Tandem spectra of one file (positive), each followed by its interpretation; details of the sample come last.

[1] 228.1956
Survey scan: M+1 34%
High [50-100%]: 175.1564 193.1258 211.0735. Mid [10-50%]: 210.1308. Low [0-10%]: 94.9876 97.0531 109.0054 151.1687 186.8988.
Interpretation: Best ion formula, uncertain: C13H26NO2+. Much of the strong signal is not assigned to this ion. Retention 71.0 min. Collision energy 35.

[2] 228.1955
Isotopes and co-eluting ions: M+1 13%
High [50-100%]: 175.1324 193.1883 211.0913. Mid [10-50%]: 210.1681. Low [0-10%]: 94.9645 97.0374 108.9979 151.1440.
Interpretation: Best ion formula, uncertain: C13H26NO2+. A better scan would help confirm this. Much of the strong signal is not assigned to this ion. Retention 70.0 min. Collision energy 35.

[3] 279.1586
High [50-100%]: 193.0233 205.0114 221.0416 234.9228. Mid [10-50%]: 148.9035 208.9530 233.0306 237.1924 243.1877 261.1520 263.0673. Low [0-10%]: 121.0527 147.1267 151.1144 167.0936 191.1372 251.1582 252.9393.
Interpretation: Best ion formula, uncertain: C16H23O4+. Much of the strong signal is not assigned to this ion. Retention 71.6 min. Collision energy 35.

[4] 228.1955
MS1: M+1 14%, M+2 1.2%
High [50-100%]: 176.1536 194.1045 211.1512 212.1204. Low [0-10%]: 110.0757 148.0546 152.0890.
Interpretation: Best ion formula, uncertain: C13H26NO2+. Much of the strong signal is not assigned to this ion. Retention 70.3 min. Collision energy 35.

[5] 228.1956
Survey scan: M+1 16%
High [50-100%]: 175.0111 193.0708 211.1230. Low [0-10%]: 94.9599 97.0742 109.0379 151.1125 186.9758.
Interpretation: Best ion formula, uncertain: C13H26NO2+. Much of the strong signal is not assigned to this ion. Retention 71.4 min. Collision energy 35.

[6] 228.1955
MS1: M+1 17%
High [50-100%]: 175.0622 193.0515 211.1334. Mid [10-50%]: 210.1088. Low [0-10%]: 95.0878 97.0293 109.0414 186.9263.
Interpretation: Best ion formula, uncertain: C13H26NO2+. Much of the strong signal is not assigned to this ion. Retention 70.9 min. Collision energy 35.

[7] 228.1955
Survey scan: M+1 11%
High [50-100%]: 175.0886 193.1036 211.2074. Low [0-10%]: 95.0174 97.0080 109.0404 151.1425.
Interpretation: Best ion formula, uncertain: C13H26NO2+. A better scan would help confirm this. Much of the strong signal is not assigned to this ion. Retention 70.1 min. Collision energy 35.

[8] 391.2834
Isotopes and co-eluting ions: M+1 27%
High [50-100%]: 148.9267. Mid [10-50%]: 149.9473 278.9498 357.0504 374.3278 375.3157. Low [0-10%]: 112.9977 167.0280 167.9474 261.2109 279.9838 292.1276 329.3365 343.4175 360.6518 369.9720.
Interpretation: Best ion formula, uncertain: C24H39O4+. A better scan would help confirm this. Much of the strong signal is not assigned to this ion. Retention 70.9 min. Collision energy 35.

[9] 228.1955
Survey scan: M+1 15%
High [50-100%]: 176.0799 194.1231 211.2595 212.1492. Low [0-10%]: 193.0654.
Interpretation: Best ion formula, uncertain: C13H26NO2+. Much of the strong signal is not assigned to this ion. Retention 70.3 min. Collision energy 35.

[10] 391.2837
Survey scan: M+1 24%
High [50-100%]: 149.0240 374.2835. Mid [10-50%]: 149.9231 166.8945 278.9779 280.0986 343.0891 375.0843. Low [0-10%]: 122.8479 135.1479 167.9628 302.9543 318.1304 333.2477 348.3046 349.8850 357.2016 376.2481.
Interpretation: Best ion formula, uncertain: C24H39O4+. Retention 71.1 min. Collision energy 35.

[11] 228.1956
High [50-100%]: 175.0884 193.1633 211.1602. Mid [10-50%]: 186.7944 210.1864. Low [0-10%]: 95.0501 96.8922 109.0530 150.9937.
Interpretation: Best ion formula, uncertain: C13H26NO2+. Much of the strong signal is not assigned to this ion. Retention 71.8 min. Collision energy 35.

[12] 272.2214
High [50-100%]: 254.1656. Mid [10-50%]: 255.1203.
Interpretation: Best ion formula, uncertain: C15H30NO3+. Much of the strong signal is not assigned to this ion. Retention 71.3 min. Collision energy 35.

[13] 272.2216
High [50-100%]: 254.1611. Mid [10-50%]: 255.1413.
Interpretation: Best ion formula, uncertain: C15H30NO3+. Much of the strong signal is not assigned to this ion. Retention 71.3 min. Collision energy 35.

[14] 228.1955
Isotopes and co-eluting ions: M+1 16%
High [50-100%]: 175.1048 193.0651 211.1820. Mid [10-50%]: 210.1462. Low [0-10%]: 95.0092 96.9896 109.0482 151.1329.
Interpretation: Best ion formula, uncertain: C13H26NO2+. Much of the strong signal is not assigned to this ion. Retention 70.5 min. Collision energy 35.

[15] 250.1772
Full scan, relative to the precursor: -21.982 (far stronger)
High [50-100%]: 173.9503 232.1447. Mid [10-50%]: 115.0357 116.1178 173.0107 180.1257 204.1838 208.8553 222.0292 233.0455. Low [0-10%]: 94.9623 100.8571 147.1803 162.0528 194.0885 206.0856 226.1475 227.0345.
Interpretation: Best ion formula, uncertain: C13H25NNaO2+. This ion alone may not settle the call. Much of the strong signal is not assigned to this ion. Retention 70.4 min. Collision energy 35.

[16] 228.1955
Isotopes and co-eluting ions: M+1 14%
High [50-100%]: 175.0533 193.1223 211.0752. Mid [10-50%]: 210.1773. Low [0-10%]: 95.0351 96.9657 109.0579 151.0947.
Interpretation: Best ion formula, uncertain: C13H26NO2+. A better scan would help confirm this. Much of the strong signal is not assigned to this ion. Retention 70.5 min. Collision energy 35.

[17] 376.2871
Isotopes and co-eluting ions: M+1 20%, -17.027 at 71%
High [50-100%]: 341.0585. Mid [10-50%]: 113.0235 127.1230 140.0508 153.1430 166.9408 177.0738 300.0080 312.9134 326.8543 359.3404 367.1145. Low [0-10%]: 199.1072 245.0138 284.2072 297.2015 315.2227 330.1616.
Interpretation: Unknown. Retention 70.2 min. Collision energy 35.

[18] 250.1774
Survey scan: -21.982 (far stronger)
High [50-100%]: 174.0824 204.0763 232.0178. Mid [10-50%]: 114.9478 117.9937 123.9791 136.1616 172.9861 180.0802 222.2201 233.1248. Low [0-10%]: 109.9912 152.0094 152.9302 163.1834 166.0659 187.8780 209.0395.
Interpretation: Best ion formula, uncertain: C13H25NNaO2+. This ion alone may not settle the call. Much of the strong signal is not assigned to this ion. Retention 70.4 min. Collision energy 35.

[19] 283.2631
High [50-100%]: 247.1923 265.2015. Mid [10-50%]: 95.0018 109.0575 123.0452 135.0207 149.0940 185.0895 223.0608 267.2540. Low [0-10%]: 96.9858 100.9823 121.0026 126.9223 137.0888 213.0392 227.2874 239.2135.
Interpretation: Best ion formula, uncertain: C18H35O2+. Much of the strong signal is not assigned to this ion. The spectrum may be mixed. Retention 71.8 min. Collision energy 35.

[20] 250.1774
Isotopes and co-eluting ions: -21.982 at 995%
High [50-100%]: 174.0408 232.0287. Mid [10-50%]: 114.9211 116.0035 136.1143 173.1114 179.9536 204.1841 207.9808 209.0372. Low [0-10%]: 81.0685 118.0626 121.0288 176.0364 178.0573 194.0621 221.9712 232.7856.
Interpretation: Best ion formula, uncertain: C13H25NNaO2+. This ion alone may not settle the call. Much of the strong signal is not assigned to this ion. Retention 70.0 min. Collision energy 35.

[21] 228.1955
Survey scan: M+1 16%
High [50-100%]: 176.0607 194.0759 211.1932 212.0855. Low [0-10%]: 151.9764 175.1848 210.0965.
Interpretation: Best ion formula, uncertain: C13H26NO2+. A better scan would help confirm this. Much of the strong signal is not assigned to this ion. Retention 69.9 min. Collision energy 35.

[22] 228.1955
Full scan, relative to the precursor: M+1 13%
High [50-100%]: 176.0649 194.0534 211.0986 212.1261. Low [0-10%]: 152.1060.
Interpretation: Best ion formula, uncertain: C13H26NO2+. Much of the strong signal is not assigned to this ion. Retention 70.3 min. Collision energy 35.

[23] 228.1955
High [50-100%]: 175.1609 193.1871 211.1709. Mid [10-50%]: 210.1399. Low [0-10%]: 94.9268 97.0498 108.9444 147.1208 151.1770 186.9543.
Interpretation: Best ion formula, uncertain: C13H26NO2+. Much of the strong signal is not assigned to this ion. Retention 71.4 min. Collision energy 35.

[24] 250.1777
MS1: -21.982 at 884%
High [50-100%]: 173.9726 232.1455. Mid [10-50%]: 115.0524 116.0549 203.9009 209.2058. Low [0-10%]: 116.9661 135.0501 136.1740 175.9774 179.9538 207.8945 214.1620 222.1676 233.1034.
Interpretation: Best ion formula, uncertain: C13H25NNaO2+. This ion alone may not settle the call. Much of the strong signal is not assigned to this ion. Retention 70.0 min. Collision energy 35.

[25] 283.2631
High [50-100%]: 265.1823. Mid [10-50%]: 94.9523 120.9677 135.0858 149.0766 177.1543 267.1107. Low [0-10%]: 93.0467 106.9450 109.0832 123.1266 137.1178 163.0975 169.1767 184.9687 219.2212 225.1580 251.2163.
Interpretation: Best ion formula, uncertain: C18H35O2+. Much of the strong signal is not assigned to this ion. Retention 70.8 min. Collision energy 35.

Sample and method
Instrument: LTQ-FT (Thermo Fisher Scientific)
Sample metadata: a blank or control run
Dataset: LC-MS analysis of parsley
Accession: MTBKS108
